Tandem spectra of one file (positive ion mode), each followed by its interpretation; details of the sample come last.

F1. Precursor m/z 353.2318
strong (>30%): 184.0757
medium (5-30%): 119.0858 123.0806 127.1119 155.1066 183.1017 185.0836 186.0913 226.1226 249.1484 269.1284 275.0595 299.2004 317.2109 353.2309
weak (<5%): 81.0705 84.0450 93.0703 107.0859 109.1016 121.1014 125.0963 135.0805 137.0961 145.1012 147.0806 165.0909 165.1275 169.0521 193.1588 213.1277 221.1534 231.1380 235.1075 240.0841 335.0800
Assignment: Low-mass fragments fit 155.1066 C9H15O2+, 127.1119 C8H15O+, 123.0806 C8H11O+, 119.0858 C9H11+. tR 590 s.

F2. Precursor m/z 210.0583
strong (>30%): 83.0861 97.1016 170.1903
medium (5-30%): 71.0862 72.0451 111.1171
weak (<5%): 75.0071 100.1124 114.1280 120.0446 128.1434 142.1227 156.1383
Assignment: Composition C10H12NO2S+; not identified further. A better scan would help confirm this. Much of the strong signal is not assigned to this ion. tR 590 s.

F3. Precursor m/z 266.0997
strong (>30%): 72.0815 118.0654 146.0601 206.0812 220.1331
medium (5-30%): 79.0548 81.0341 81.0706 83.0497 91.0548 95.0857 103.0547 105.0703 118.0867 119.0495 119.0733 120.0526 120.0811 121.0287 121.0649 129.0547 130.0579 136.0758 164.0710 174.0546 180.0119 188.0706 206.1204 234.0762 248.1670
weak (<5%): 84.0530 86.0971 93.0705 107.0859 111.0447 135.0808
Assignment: Low-mass fragments fit 136.0758 C8H10NO+, 129.0547 C6H9O3+, 121.0649 C8H9O+, 120.0811 C8H10N+, 118.0867 C5H12NO2+, 105.0703 C8H9+, 103.0547 C8H7+, 95.0857 C7H11+, 91.0548 C7H7+, 83.0497 C5H7O+, 81.0341 C5H5O+, 79.0548 C6H7+. tR 592 s.

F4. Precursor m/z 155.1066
strong (>30%): 72.9378 85.0289 [C4H5O2+] 90.9482 95.0860 [C7H11+] 109.1015 [C8H13+] 113.9639 131.9743
medium (5-30%): 71.0498 [C4H7O+] 71.0862 [C5H11+] 79.0548 [C6H7+] 81.0341 [C5H5O+] 81.0704 [C6H9+] 85.0653 [C5H9O+] 91.0547 [C7H7+] 93.0703 [C7H9+] 95.0496 [C6H7O+] 97.0652 [C6H9O+] 99.0445 [C5H7O2+] 99.0808 [C6H11O+] 108.9586 109.0651 [C7H9O+] 113.0600 [C6H9O2+] 113.0964 [C7H13O+] 119.0857 [C9H11+] 127.1119 [C8H15O+] 137.0961 [C9H13O+] 155.1064 [precursor]
weak (<5%): 83.0497 83.0860 97.1016 101.0238 101.0601 107.0858 111.0808 127.0749 [C7H11O2+] 137.1323
Assignment: Likely formula C9H14O2 ([M+H]+, ion C9H15O2+). tR 593 s.
Candidates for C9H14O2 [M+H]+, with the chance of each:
  4-Oxo-2-nonenal, CCCCCC(=O)C=CC=O 0.10
  5-pentyl-3H-furan-2-one, CCCCCC1=CCC(=O)O1 0.10
  2-propan-2-ylcyclohexane-1,4-dione, CC(C)C1CC(=O)CCC1=O 0.03
  none of these 0.77

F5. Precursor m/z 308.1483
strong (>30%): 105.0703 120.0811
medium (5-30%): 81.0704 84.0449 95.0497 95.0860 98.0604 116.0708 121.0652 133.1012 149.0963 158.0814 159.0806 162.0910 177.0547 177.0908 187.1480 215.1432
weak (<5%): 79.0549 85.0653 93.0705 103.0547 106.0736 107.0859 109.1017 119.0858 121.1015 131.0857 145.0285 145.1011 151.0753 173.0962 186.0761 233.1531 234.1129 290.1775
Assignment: Losses from the precursor: C6H10O4 to 162.0910, C8H13NO5 to 105.0703. Low-mass fragments fit 158.0814 C7H12NO3+, 149.0963 C10H13O+, 133.1012 C10H13+, 121.0652 C8H9O+, 120.0811 C8H10N+, 116.0708 C5H10NO2+, 105.0703 C8H9+, 98.0604 C5H8NO+, 95.0860 C7H11+, 95.0497 C6H7O+, 84.0449 C4H6NO+, 81.0704 C6H9+. Commonly read as 120.0811 (phenylalanine immonium), though other structures fit. Ranked ion formulas (unconfirmed): C16H22NO5+ (90% of fragment height). tR 595 s.

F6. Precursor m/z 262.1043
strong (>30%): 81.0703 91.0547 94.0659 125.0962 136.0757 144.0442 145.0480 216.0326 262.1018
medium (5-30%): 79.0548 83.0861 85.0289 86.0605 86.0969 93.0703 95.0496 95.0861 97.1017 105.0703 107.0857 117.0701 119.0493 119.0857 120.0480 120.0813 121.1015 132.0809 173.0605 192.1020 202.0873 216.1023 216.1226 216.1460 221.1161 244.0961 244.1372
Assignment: Low-mass fragments fit 136.0757 C8H10NO+, 132.0809 C9H10N+, 125.0962 C8H13O+, 121.1015 C9H13+, 120.0813 C8H10N+, 119.0857 C9H11+, 117.0701 C9H9+, 107.0857 C8H11+, 105.0703 C8H9+, 97.1017 C7H13+, 95.0861 C7H11+, 95.0496 C6H7O+, 93.0703 C7H9+, 91.0547 C7H7+, 86.0969 C5H12N+, 86.0605 C4H8NO+, 85.0289 C4H5O2+, 83.0861 C6H11+, 81.0703 C6H9+, 79.0548 C6H7+. Commonly read as 136.0757 (tyrosine immonium), 120.0813 (phenylalanine immonium), 91.0547 (benzyl or tropylium), though other structures fit. tR 596 s.

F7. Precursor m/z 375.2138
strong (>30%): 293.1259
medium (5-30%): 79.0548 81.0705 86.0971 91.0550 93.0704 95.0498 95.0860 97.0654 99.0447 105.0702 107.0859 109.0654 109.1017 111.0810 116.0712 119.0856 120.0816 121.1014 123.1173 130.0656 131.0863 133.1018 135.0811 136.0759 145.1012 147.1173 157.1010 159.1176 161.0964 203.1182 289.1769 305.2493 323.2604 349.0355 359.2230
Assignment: Low-mass fragments fit 159.1176 C12H15+, 157.1010 C12H13+, 147.1173 C11H15+, 145.1012 C11H13+, 136.0759 C8H10NO+, 135.0811 C9H11O+, 133.1018 C10H13+, 131.0863 C10H11+, 130.0656 C9H8N+, 123.1173 C9H15+, 121.1014 C9H13+, 119.0856 C9H11+, 116.0712 C5H10NO2+, 111.0810 C7H11O+, 109.1017 C8H13+, 109.0654 C7H9O+, 107.0859 C8H11+, 105.0702 C8H9+, 99.0447 C5H7O2+, 97.0654 C6H9O+, 95.0860 C7H11+, 95.0498 C6H7O+, 93.0704 C7H9+, 81.0705 C6H9+, 79.0548 C6H7+. tR 597 s.

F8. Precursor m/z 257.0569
strong (>30%): 131.0856 [C10H11+] 144.0569 [C10H8O+•] 159.0804 [C11H11O+]
medium (5-30%): 91.0547 [C7H7+] 95.0859 [C7H11+] 115.0544 [C9H7+] 116.0622 117.0700 [C9H9+] 129.0700 [C10H9+] 131.0492 [C9H7O+] 141.0698 [C11H9+] 169.0760 212.1643 257.0573 [precursor]
weak (<5%): 81.0704 107.0494 109.1015 119.0493 151.1481
Assignment: Tentative composition C11H14O5P+. tR 597 s.

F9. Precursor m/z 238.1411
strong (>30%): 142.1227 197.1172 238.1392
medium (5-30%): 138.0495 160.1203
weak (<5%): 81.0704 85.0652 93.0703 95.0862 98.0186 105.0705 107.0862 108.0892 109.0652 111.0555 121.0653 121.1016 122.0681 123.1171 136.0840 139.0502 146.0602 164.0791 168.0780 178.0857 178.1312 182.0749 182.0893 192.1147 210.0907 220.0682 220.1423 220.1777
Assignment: Low-mass fragments fit 142.1227 C8H16NO+, 123.1171 C9H15+, 81.0704 C6H9+. tR 598 s.

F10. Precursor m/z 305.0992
strong (>30%): 305.1000 [precursor]
medium (5-30%): 81.0705 [C6H9+] 105.0703 [C8H9+] 263.1645
weak (<5%): 79.0549 [C6H7+] 83.0498 [C5H7O+] 83.0862 [C6H11+] 91.0548 [C7H7+] 93.0704 [C7H9+] 95.0498 [C6H7O+] 95.0860 [C7H11+] 97.0652 [C6H9O+] 101.0602 [C5H9O2+] 107.0860 [C8H11+] 109.0652 [C7H9O+] 109.1015 [C8H13+] 116.1072 119.0857 [C9H11+] 121.0650 [C8H9O+] 121.1015 [C9H13+] 123.0807 [C8H11O+] 131.0856 [C10H11+] 133.1012 [C10H13+] 135.0808 [C9H11O+] 141.0548 [C7H9O3+] 143.0854 [C11H11+] 145.1010 [C11H13+] 151.0753 [C9H11O2+] 159.1168 [C12H15+] 161.0961 [C11H13O+] 185.1329 221.1168 [C13H17O3+] 245.1534 287.0563 287.0905 [C14H16NaO5+] 287.1641
Assignment: Tentative composition C14H18NaO6+. tR 599 s.

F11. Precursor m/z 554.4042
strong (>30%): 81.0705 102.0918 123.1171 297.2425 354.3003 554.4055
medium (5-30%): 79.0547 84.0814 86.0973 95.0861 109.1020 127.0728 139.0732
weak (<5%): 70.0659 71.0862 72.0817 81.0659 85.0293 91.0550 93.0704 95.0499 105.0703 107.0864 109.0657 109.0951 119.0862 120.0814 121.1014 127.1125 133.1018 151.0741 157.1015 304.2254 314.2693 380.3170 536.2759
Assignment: Ranked ion formulas (unconfirmed): C31H56NO7+ (73% of fragment height). If C31H56NO7+: fragment formulas: 380.3170 C23H42NO3+, 354.3003 C21H40NO3+, 314.2693 C18H36NO3+, 297.2425 C18H33O3+, 123.1171 C9H15+, 109.1020 C8H13+, 107.0864 C8H11+, 102.0918 C5H12NO+, 95.0861 C7H11+, 93.0704 C7H9+, 86.0973 C5H12N+, 84.0814 C5H10N+, 81.0705 C6H9+, 79.0547 C6H7+. tR 600 s.

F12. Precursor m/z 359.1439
strong (>30%): 86.0970 [C5H12N+] 164.0343 [C8H6NO3+] 174.0397 [C6H8NO5+] 177.0885 182.0450 [C8H8NO4+] 200.0551 [C8H10NO5+] 313.1410 [C14H21N2O6+]
medium (5-30%): 79.0549 [C6H7+] 81.0705 [C6H9+] 84.0815 [C5H10N+] 91.0548 [C7H7+] 93.0704 [C7H9+] 95.0496 [C6H7O+] 95.0860 [C7H11+] 105.0703 [C8H9+] 107.0497 [C7H7O+] 107.0859 [C8H11+] 109.0652 [C7H9O+] 109.1016 [C8H13+] 119.0856 [C9H11+] 121.1013 [C9H13+] 123.0807 [C8H11O+] 131.0856 [C10H11+] 133.1013 [C10H13+] 143.0854 [C11H11+] 145.1014 [C11H13+] 153.1276 [C10H17O+] 154.0498 [C7H8NO3+] 172.0604 [C7H10NO4+] 207.0990 228.0502 [C9H10NO6+] 275.0792 [C14H13NO5+•] 291.1949 299.0898 331.1636 359.1471 [precursor]
Assignment: Likely formula C15H22N2O8 ([M+H]+, ion C15H23N2O8+). tR 600 s.

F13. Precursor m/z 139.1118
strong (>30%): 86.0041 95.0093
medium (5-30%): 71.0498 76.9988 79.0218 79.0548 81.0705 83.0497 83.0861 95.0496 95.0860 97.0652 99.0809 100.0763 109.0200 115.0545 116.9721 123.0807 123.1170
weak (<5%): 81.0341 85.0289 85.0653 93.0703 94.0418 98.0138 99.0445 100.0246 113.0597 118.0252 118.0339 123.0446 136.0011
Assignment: Composition C9H15O+; not identified further. Much of the strong signal is not assigned to this ion. tR 601 s.

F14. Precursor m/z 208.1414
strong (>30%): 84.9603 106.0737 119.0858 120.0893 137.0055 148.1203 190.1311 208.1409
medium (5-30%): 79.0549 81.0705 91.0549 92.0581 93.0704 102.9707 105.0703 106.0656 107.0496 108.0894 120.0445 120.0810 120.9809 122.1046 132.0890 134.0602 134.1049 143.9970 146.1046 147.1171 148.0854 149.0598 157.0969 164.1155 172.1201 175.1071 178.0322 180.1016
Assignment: Losses from the precursor: H2O to 190.1311, 2 H2O to 172.1201, C2H4O2 to 148.1203. Low-mass fragments fit 81.0705 C6H9+. tR 603 s.

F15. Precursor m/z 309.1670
strong (>30%): 100.1125 105.0703 [C8H9+] 116.1072 279.1099
medium (5-30%): 72.0815 79.0549 [C6H7+] 81.0705 [C6H9+] 83.0862 [C6H11+] 91.0545 [C7H7+] 93.0705 [C7H9+] 95.0495 [C6H7O+] 95.0860 [C7H11+] 97.0653 [C6H9O+] 97.1016 [C7H13+] 105.0339 [C7H5O+] 107.0859 [C8H11+] 109.0651 [C7H9O+] 109.1015 [C8H13+] 111.0804 [C7H11O+] 119.0859 [C9H11+] 121.1014 [C9H13+] 123.0807 [C8H11O+] 123.1170 [C9H15+] 125.0963 [C8H13O+] 133.1011 [C10H13+] 135.1171 [C10H15+] 137.0581 [C6H10NaO2+] 137.0964 [C9H13O+] 145.1011 [C11H13+] 149.1327 [C11H17+] 166.0500 197.0778 275.2001 293.2131 293.2585 297.1204
Assignment: Tentative composition C15H26NaO5+. The call may need more than this one scan. tR 604 s.

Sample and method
Organisms in the study include: Fungi, Bacteria, Eukaryota
Preparation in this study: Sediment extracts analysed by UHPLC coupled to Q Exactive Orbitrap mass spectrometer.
Study design: Ocean sediments from the Arctic and the Gulf of Maine were profiled by untargeted metabolomics. The runs are single environmental samples with no treatment groups.
Run details: material: ocean sediment; method: UHPLC Q Exactive Orbitrap
Project: Ocean Sediments
